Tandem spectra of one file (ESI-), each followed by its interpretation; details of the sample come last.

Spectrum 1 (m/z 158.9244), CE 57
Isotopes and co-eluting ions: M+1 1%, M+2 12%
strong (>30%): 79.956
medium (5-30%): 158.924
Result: Likely (sulfodisulfanyl)methane, CSSS(=O)(=O)O (CH4O3S3, [M-H]-). (p = 0.74). Retention 0.4 min.
Chance of each structure for CH4O3S3 [M-H]-: (sulfodisulfanyl)methane, CSSS(=O)(=O)O 74% | not listed 26%

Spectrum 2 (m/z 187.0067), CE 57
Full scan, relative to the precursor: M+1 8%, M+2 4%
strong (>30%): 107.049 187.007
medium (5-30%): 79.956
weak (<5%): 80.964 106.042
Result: Likely p-Cresol sulfate, Cc1ccc(OS(=O)(=O)O)cc1 (C7H8O4S, [M-H]-). Class: Organic sulfuric acids and derivatives. (p = 0.74). Retention 0.4 min.
Assigned peaks: 107.049: C7H7O- loss of SO3 | 187.007: C7H7O4S- precursor
Chance of each structure for C7H8O4S [M-H]-: p-Cresol sulfate, Cc1ccc(OS(=O)(=O)O)cc1 74% | o-cresol sulfate, Cc1ccccc1OS(=O)(=O)O 5% | not listed 21%

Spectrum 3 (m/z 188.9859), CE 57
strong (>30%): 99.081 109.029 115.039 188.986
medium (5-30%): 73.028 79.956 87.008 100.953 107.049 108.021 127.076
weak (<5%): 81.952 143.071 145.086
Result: Likely formula C6H6O5S ([M-H]-, ion C6H5O5S-). The spectrum may be mixed. Retention 0.4 min.

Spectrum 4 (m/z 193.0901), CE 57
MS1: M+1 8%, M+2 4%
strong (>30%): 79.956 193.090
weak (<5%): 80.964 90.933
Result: Tentatively octane-1-sulfonic acid, CCCCCCCCS(=O)(=O)O (C8H18O3S, [M-H]-). (p = 0.66). Retention 0.4 min.
Chance of each structure for C8H18O3S [M-H]-: octane-1-sulfonic acid, CCCCCCCCS(=O)(=O)O 66% | not listed 34%

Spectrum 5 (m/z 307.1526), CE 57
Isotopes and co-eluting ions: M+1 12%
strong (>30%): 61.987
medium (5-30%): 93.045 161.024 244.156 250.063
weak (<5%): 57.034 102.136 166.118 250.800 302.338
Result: No annotation. Retention 0.4 min.

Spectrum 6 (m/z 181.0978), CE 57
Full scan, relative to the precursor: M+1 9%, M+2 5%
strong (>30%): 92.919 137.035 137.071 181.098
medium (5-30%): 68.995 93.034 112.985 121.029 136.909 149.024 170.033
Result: Likely formula C9H14N2O2 ([M-H]-, ion C9H13N2O2-). (p = 0.75). Retention 0.5 min.
Assigned peaks: 93.034: C6H5O- loss of C3H8N2O | 121.029: C7H5O2- loss of C2H8N2 | 137.035: C6H5N2O2- loss of C3H8 | 137.071: C7H9N2O- loss of C2H4O | 181.098: C9H13N2O2- precursor
Chance of each structure for C9H14N2O2 [M-H]-: 5-pentan-2-yl-1H-pyrimidine-2,4-dione, CCCC(C)c1c[nH]c(=O)[nH]c1=O 26% | CCC1(CC)C(=O)NC(=O)N=C1C (in silico) 7% | 6-methyl-5-(2-methylpropyl)-1H-pyrimidine-2,4-dione, Cc1[nH]c(=O)[nH]c(=O)c1CC(C)C 5% | 5,5-diethyl-2-methyl-1H-pyrimidine-4,6-dione, CCC1(CC)C(=O)N=C(C)NC1=O 3% | not listed 59%

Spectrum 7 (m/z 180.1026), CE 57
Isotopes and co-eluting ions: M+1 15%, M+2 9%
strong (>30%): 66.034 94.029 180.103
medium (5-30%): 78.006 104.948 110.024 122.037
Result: Likely formula C10H15NO2 ([M-H]-, ion C10H14NO2-). (p = 0.78). Retention 0.5 min.
Assigned peaks: 66.034: C4H4N- loss of C6H10O2 | 94.029: C5H4NO- loss of C5H10O | 110.024: C5H4NO2- loss of C5H10 | 180.103: C10H14NO2- precursor
Chance of each structure for C10H15NO2 [M-H]-: Phlebopine A, CC(C)Cn1c(C=O)ccc1CO 14% | (3-methyloxolan-2-yl)-(1H-pyrrol-2-yl)methanol, CC1CCOC1C(O)c1ccc[nH]1 4% | (3-methyloxolan-2-yl)-(1H-pyrrol-3-yl)methanol, CC1CCOC1C(O)c1cc[nH]c1 4% | not listed 78%

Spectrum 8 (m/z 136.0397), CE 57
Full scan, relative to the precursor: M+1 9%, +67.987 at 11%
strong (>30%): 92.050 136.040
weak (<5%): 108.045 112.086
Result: Likely formula C7H7NO2 ([M-H]-, ion C7H6NO2-). (p = 0.87). Retention 0.5 min.
Assigned peaks: 92.050: C6H6N- loss of CO2 | 108.045: C6H6NO- loss of CO | 136.040: C7H6NO2- precursor
Chance of each structure for C7H7NO2 [M-H]-: 3-Pyridylacetic acid, O=C(O)Cc1cccnc1 37% | 2-Pyridylacetic acid, O=C(O)Cc1ccccn1 8% | not listed 55%

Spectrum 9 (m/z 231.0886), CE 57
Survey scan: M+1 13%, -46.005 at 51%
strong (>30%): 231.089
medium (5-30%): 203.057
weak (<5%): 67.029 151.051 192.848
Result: Ion formula probably C11H11N4O2-. This scan alone may not settle the call. (p = 0.88). Retention 0.5 min.
Assigned peaks: 67.029: C3H3N2- loss of C8H8N2O2 | 151.051: C7H7N2O2- loss of C4H4N2 | 203.057: C9H7N4O2- loss of C2H4 | 231.089: C11H11N4O2- precursor

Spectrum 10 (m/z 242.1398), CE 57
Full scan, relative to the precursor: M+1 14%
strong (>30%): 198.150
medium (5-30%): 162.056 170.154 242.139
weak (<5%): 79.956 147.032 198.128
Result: Ion formula probably C12H20NO4-. (p = 0.56). Retention 0.5 min.
Assigned peaks: 162.056: C9H8NO2- loss of C3H12O2 | 170.154: C10H20NO- loss of C2O3 | 198.150: C11H20NO2- loss of CO2 | 242.139: C12H20NO4- precursor

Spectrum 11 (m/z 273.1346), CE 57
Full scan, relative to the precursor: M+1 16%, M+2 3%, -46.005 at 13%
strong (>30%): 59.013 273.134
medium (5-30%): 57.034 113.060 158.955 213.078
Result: Ion formula probably C13H21O6-. (p = 0.85). Retention 0.5 min.
Assigned peaks: 57.034: C3H5O- | 59.013: C2H3O2- | 113.060: C6H9O2- loss of C7H12O4 | 273.134: C13H21O6- precursor

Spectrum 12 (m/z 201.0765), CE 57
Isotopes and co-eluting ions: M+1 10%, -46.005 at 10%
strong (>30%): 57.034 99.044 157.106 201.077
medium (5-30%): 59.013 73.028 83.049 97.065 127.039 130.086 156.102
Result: Ion formula probably C9H13O5-. (p = 0.83). Retention 0.5 min.
Assigned peaks: 57.034: C3H5O- loss of C6H8O4 | 59.013: C2H3O2- loss of C7H10O3 | 73.028: C3H5O2- loss of C6H8O3 | 83.049: C5H7O- loss of C4H6O4 | 97.065: C6H9O- loss of C3H4O4 | 99.044: C5H7O2- loss of C4H6O3 | 127.039: C6H7O3- loss of C3H6O2 | 201.077: C9H13O5- precursor

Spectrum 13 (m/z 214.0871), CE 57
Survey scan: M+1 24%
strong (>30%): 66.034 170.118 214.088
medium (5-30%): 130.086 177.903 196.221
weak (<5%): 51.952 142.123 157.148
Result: The ion is C13H12NO2-. Some main peaks are unassigned, so the spectrum may be mixed. Retention 0.5 min.

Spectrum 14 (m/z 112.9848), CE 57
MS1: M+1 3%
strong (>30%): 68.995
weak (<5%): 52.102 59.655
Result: Likely Trifluoroacetic acid, O=C(O)C(F)(F)F (C2HF3O2, [M-H]-). Class: Carboxylic acids and derivatives. This scan alone may not settle the call. (p = 0.77). Retention 0.5 min.
Assigned peaks: 68.995: CF3- loss of CO2
Chance of each structure for C2HF3O2 [M-H]-: Trifluoroacetic acid, O=C(O)C(F)(F)F 77% | not listed 23%

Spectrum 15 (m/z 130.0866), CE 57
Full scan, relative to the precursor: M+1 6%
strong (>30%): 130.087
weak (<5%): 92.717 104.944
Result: Ion formula probably C6H12NO2-. This scan alone may not settle the call. Retention 0.5 min.

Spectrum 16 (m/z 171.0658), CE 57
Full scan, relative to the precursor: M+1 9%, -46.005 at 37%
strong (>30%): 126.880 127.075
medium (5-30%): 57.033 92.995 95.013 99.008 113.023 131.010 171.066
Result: Ion formula probably C8H11O4-. (p = 0.83). Retention 0.5 min.
Assigned peaks: 57.033: C3H5O- loss of C5H6O3 | 95.013: C5H3O2- loss of C3H8O2 | 99.008: C4H3O3- loss of C4H8O | 113.023: C5H5O3- loss of C3H6O | 127.075: C7H11O2- loss of CO2 | 171.066: C8H11O4- precursor

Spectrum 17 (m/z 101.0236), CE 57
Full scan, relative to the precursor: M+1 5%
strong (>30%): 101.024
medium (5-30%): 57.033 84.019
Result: The ion is C4H5O3-. This scan alone may not settle the call. (p = 0.90). Retention 0.5 min.
Assigned peaks: 57.033: C3H5O- loss of CO2 | 101.024: C4H5O3- precursor

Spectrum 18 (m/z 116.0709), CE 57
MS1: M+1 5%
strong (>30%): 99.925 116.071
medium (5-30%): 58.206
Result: The ion is C5H10NO2-. This scan alone may not settle the call. Retention 0.5 min.

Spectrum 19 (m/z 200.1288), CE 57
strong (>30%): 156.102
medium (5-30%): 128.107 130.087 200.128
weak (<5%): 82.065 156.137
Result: Likely formula C10H19NO3 ([M-H]-, ion C10H18NO3-). Class: Carboxylic acids and derivatives. (p = 0.87) The spectrum may be mixed. Retention 0.5 min.
Assigned peaks: 128.107: C7H14NO- loss of C3H4O2 | 130.087: C6H12NO2- loss of C4H6O | 156.102: C8H14NO2- loss of C2H4O | 200.128: C10H18NO3- precursor

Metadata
Instrument: Thermo Q Exactive HF hybrid Orbitrap
Run type: pooled QC
Sample metadata: chromatography: HILIC; ACQUITY UPLC BEH Amide (150 x 2.1mm,1.7um); material: Media; sample source: bacterial growth media; factor: Pool
Data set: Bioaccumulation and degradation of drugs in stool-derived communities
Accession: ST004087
